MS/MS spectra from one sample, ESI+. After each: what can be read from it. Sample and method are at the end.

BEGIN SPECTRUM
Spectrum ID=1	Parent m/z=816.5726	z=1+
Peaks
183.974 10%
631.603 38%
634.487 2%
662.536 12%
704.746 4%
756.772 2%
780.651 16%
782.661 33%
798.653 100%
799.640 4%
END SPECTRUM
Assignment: Ion formula probably C44H83NO10P+. A better scan would help confirm this. Some main peaks are unassigned, so the spectrum may be mixed. Elutes at 40.9 min.

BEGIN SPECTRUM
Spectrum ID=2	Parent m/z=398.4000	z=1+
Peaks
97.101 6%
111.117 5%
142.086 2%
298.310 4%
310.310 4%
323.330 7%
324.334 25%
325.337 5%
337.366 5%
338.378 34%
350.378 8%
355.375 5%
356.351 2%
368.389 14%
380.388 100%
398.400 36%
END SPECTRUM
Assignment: Ion C25H52NO2+, likely [M+H]+ of C25H51NO2; structure open. Estimated probability 0.83. Elutes at 40.3 min.
Ranked candidates for C25H51NO2 [M+H]+: N-(3-hydroxypropyl)docosanamide, CCCCCCCCCCCCCCCCCCCCCC(=O)NCCCO: 0.35 | N-(2-hydroxypropyl)docosanamide, CCCCCCCCCCCCCCCCCCCCCC(=O)NCC(C)O: 0.08 | not listed: 0.57
Peaks: 398.400: precursor | 380.388: C25H50NO+ (loss of H2O) | 368.389: C24H50NO+ (loss of CH2O) | 350.378: C24H48N+ (loss of CH4O2) | 338.378: C23H48N+ (loss of C2H4O2) | 323.330: C22H43O+ (loss of C3H9NO) | 310.310: C20H40NO+ (loss of C5H12O) | 298.310: C19H40NO+ | 111.117: C8H15+ | 97.101: C7H13+

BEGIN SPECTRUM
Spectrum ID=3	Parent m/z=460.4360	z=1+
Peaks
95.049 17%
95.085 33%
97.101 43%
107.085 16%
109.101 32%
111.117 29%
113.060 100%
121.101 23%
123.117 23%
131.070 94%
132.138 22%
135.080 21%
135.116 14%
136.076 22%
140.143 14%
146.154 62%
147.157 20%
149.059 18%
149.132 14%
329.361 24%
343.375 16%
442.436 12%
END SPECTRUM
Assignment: By mass alone: 149.132 C11H17+, 146.154 C8H20NO+, 140.143 C9H18N+, 135.116 C10H15+, 132.138 C7H18NO+, 123.117 C9H15+, 121.101 C9H13+, 111.117 C8H15+, 109.101 C8H13+, 107.085 C8H11+, 97.101 C7H13+, 95.085 C7H11+. Ranked ion formulas (unconfirmed): C27H58NO4+ (score 0.41, explains 88%). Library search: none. Elutes at 41.4 min.

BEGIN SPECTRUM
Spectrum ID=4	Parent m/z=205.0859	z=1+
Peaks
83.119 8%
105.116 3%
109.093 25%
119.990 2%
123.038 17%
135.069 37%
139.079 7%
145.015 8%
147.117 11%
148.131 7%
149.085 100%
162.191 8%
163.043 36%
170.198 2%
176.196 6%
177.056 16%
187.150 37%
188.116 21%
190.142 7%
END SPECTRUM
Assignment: Ion formula probably C12H13O3+. A better scan would help confirm this. Some main peaks are unassigned, so the spectrum may be mixed. Elutes at 41.5 min.

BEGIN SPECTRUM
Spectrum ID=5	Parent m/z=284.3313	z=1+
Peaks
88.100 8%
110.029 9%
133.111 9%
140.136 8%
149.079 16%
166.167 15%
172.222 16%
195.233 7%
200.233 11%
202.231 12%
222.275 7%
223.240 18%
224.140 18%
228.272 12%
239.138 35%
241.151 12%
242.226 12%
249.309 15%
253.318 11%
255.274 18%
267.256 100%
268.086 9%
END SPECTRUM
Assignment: Ion formula probably C19H42N+. Elutes at 41.5 min.

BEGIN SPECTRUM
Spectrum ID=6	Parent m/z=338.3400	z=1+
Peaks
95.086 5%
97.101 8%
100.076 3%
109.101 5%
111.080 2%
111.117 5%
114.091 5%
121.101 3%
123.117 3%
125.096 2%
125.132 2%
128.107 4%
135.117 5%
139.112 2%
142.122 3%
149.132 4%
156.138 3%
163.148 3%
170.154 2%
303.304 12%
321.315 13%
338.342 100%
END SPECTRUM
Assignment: Tentatively the lipid FA 22:1 amide (C22H43NO, [M+H]+). Estimated probability 0.60. Elutes at 40.3 min.
Peaks: 338.342: precursor | 321.315: C22H41O+ (loss of NH3) | 303.304: C22H39+ (loss of H2O + NH3) | 170.154: C10H20NO+ | 163.148: C12H19+ | 156.138: C9H18NO+ | 149.132: C11H17+ | 142.122: C8H16NO+ | 139.112: C9H15O+ | 135.117: C10H15+ | 128.107: C7H14NO+ | 125.132: C9H17+ | 125.096: C8H13O+ | 123.117: C9H15+ | 121.101: C9H13+ | 114.091: C6H12NO+ | 111.117: C8H15+ | 111.080: C7H11O+ | 109.101: C8H13+ | 100.076: C5H10NO+ | 97.101: C7H13+ | 95.086: C7H11+

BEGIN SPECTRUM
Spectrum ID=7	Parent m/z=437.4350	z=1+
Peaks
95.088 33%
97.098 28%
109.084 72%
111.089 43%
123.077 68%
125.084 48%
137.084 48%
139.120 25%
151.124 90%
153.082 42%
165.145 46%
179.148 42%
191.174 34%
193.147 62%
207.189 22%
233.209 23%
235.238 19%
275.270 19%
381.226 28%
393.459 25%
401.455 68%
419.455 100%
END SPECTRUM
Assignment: Composition C29H57O2+; not identified further. A better scan would help confirm this. Some main peaks are unassigned, so the spectrum may be mixed. Elutes at 40.5 min.

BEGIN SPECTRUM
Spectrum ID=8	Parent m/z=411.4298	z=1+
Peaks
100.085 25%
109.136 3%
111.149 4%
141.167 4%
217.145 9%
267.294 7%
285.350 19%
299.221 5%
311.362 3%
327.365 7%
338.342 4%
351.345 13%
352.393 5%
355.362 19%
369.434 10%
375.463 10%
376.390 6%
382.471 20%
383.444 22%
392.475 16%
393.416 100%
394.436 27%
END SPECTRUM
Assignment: Ion formula probably C26H55N2O+. Elutes at 40.9 min.

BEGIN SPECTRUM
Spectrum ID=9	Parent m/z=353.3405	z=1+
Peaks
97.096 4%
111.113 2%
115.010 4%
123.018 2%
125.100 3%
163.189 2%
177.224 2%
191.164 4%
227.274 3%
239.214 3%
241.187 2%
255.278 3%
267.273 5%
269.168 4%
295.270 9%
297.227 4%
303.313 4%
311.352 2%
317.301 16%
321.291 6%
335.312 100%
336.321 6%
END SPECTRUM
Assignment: Composition C23H45O2+; not identified further. A better scan would help confirm this. Some main peaks are unassigned, so the spectrum may be mixed. Elutes at 40.4 min.

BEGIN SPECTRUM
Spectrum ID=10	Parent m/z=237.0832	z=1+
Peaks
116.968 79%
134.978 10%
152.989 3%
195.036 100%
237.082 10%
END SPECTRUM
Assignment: Likely calcium adduct ion: CaC8H21O3S+. Estimated probability 0.93. Elutes at 41.3 min.

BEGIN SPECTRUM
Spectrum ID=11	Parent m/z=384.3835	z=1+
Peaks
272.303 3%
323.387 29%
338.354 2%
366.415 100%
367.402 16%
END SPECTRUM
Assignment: Ion formula probably C24H50NO2+. Some main peaks are unassigned, so the spectrum may be mixed. Elutes at 41.5 min.

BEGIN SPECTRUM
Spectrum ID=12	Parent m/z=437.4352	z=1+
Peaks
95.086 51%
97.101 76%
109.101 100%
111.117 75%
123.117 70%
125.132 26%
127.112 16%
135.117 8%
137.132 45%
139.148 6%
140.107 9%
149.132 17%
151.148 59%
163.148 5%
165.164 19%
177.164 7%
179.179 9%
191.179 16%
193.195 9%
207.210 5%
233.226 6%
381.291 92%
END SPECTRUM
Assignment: Ion C29H57O2+, likely [M+H]+ of C29H56O2; structure open. Estimated probability 0.86. Elutes at 41.5 min.
Peaks: 233.226: C17H29+ | 207.210: C15H27+ | 193.195: C14H25+ | 191.179: C14H23+ | 179.179: C13H23+ | 177.164: C13H21+ | 165.164: C12H21+ | 163.148: C12H19+ | 151.148: C11H19+ | 149.132: C11H17+ | 139.148: C10H19+ | 137.132: C10H17+ | 135.117: C10H15+ | 127.112: C8H15O+ | 125.132: C9H17+ | 123.117: C9H15+ | 111.117: C8H15+ | 109.101: C8H13+ | 97.101: C7H13+ | 95.086: C7H11+

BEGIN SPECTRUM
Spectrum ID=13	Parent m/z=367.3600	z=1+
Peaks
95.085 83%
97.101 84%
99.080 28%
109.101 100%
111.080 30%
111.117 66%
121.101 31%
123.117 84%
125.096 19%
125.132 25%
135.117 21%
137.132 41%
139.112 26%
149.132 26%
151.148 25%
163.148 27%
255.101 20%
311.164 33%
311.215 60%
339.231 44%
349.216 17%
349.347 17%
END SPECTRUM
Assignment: By mass alone: 163.148 C12H19+, 151.148 C11H19+, 149.132 C11H17+, 137.132 C10H17+, 135.117 C10H15+, 125.132 C9H17+, 123.117 C9H15+, 121.101 C9H13+, 111.117 C8H15+, 109.101 C8H13+, 97.101 C7H13+, 95.085 C7H11+. No confident formula. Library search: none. Elutes at 40.4 min.

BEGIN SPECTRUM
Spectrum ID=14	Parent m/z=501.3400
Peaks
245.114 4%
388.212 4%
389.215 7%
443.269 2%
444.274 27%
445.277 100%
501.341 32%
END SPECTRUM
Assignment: Losses from the precursor: C4H8 to 445.277. Ranked ion formulas (unconfirmed): C27H49O8+ (score 0.33, explains 88%). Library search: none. Elutes at 41.6 min.

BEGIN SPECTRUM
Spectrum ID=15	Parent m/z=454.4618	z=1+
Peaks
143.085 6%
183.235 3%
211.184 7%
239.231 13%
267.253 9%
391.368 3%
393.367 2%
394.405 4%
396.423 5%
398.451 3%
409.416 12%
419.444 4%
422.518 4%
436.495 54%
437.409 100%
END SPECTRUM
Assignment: Ion formula probably C29H60NO2+. A better scan would help confirm this. Some main peaks are unassigned, so the spectrum may be mixed. Elutes at 40.6 min.

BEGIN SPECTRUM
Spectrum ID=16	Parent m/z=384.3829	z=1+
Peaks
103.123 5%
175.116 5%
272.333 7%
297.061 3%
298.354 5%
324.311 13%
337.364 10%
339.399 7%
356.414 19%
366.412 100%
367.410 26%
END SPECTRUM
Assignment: Composition C24H50NO2+; not identified further. Some main peaks are unassigned, so the spectrum may be mixed. Elutes at 40.5 min.

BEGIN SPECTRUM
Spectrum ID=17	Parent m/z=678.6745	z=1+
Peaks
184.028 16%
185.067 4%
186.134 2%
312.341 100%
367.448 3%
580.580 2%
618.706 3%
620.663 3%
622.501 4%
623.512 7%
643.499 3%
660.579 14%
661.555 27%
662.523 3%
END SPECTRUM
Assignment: Ion formula probably C44H88NO3+. Elutes at 40.9 min.

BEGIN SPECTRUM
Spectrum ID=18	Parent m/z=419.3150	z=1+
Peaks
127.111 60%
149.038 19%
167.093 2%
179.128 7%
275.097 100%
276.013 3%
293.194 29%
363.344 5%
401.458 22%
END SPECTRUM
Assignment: Composition C26H43O4+; not identified further. A better scan would help confirm this. Some main peaks are unassigned, so the spectrum may be mixed. Elutes at 41.1 min.

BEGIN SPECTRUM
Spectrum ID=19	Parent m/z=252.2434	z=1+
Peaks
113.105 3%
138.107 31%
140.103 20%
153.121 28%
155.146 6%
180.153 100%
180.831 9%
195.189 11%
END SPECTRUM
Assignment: Composition C15H30N3+; not identified further. A better scan would help confirm this. Some main peaks are unassigned, so the spectrum may be mixed. Elutes at 41.3 min.

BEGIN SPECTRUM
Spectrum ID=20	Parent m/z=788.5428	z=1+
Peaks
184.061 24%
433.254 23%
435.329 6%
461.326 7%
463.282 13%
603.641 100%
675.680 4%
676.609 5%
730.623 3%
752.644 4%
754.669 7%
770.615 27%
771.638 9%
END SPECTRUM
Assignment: Ion formula probably C42H79NO10P+. Some main peaks are unassigned, so the spectrum may be mixed. Elutes at 41.6 min.

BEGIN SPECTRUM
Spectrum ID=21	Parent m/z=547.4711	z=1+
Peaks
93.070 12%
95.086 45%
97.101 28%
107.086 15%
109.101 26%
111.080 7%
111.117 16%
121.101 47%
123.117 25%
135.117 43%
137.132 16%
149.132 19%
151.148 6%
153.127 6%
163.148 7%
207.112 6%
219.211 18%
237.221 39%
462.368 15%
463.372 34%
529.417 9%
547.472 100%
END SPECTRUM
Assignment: Ion C35H63O4+, likely [M+H-H2O]+ of C35H64O5; structure open. Estimated probability 0.90. Elutes at 41.0 min.
Peaks: 547.472: precursor | 462.368: C29H50O4+• | 237.221: C16H29O+ | 219.211: C16H27+ | 163.148: C12H19+ | 153.127: C10H17O+ | 151.148: C11H19+ | 149.132: C11H17+ | 137.132: C10H17+ | 135.117: C10H15+ | 123.117: C9H15+ | 121.101: C9H13+ | 111.117: C8H15+ | 111.080: C7H11O+ | 109.101: C8H13+ | 107.086: C8H11+ | 97.101: C7H13+ | 95.086: C7H11+ | 93.070: C7H9+

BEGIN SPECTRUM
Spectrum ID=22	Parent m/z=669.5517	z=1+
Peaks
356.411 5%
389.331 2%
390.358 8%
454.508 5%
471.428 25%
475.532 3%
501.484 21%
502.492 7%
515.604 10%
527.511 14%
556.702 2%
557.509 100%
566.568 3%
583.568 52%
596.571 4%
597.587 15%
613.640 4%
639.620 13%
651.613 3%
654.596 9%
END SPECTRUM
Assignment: Likely inorganic or metal-containing ion. A better scan would help confirm this. Estimated probability 0.74. Elutes at 40.8 min.

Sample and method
Source: Homo sapiens
Instrument: LTQ Orbitrap Velos
Preparation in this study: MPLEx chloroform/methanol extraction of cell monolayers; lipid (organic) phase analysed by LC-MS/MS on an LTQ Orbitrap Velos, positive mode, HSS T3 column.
Run details: time: 36 h; method: lipidomics LC-MS/MS positive mode, HSS T3 column, LTQ Orbitrap Velos; material: primary human airway epithelial cells; treatment: mock infection
Title: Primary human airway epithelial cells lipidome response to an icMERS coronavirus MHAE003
